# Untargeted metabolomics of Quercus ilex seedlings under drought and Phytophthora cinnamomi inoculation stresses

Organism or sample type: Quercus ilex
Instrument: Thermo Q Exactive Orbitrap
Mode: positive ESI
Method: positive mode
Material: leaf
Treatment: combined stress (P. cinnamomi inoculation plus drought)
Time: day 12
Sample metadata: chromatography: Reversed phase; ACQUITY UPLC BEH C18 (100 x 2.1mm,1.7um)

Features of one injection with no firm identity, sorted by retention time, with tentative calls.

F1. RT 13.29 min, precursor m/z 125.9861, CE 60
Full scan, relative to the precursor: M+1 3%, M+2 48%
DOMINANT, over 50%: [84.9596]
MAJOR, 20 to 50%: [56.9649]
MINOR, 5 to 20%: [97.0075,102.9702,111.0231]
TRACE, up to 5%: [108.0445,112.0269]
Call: Probably not a sample metabolite as such: calcium adduct ion, CaC3H4NO2+. Estimated probability 0.65.

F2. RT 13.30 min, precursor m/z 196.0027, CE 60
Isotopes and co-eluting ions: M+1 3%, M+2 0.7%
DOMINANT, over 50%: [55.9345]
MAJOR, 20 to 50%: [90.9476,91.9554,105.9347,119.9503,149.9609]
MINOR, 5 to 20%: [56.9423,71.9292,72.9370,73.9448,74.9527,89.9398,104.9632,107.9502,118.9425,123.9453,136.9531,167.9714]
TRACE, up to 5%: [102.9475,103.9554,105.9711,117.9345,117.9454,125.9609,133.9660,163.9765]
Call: Likely inorganic or metal-containing ion. Estimated probability 0.80.

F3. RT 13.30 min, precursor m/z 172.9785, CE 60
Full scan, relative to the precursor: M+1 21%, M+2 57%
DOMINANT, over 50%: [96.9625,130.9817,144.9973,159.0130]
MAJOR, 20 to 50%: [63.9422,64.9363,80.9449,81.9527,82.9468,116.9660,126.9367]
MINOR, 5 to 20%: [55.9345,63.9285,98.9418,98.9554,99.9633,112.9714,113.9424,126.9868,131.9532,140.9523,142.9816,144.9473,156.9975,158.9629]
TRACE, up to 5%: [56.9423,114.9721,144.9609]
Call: Likely inorganic or metal-containing ion. Estimated probability 0.80.

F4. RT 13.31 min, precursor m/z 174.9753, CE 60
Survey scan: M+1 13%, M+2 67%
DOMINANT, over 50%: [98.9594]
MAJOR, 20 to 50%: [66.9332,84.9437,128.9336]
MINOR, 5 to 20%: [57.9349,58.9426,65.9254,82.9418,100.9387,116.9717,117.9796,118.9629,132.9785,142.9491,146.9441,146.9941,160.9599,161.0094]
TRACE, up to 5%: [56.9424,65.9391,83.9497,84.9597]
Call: Likely inorganic or metal-containing ion. Estimated probability 0.80.

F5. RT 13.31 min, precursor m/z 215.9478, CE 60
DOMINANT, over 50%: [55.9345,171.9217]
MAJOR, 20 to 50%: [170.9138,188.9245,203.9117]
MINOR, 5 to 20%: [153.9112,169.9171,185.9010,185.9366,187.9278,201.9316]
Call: Likely inorganic or metal-containing ion. Estimated probability 0.80.

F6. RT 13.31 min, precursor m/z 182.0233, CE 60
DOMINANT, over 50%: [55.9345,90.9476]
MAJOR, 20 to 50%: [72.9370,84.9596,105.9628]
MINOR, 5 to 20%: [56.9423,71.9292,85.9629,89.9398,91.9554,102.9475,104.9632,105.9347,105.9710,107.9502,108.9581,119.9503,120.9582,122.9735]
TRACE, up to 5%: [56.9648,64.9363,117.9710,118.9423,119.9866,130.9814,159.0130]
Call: Likely inorganic or metal-containing ion. Estimated probability 0.80. The spectrum may be mixed.

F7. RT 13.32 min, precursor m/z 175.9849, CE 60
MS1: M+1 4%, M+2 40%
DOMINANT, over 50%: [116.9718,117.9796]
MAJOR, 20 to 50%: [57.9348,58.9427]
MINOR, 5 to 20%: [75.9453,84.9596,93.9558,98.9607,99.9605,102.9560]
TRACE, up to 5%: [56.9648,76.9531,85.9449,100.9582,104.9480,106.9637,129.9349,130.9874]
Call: Likely inorganic or metal-containing ion. Estimated probability 0.80.

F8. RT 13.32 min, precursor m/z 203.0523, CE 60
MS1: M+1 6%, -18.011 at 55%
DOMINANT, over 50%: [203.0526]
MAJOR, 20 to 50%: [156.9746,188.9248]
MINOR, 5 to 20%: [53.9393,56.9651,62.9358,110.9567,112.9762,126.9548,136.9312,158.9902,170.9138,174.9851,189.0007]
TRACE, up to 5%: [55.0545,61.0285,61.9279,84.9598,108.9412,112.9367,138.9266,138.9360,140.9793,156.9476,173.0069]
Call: Likely inorganic or metal-containing ion. A better scan would help confirm this. Estimated probability 0.78.
